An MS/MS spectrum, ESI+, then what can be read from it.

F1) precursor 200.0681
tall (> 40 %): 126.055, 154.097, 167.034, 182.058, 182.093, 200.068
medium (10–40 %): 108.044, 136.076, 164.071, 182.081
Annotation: Tentative composition C7H15KNO3+. This ion alone may not settle the call. RT = 16 s

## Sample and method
Organism or sample type: Homo sapiens
Mass spectrometer: Q Exactive
Preparation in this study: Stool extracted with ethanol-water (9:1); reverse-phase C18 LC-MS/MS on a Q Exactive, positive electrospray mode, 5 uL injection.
Extract: ethanol-water (9:1)
Time: visit 1
Treatment: sleep restriction/sleep loss
Method: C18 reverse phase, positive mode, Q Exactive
Material: stool
Data set: ONR Primary - Stool
Accession: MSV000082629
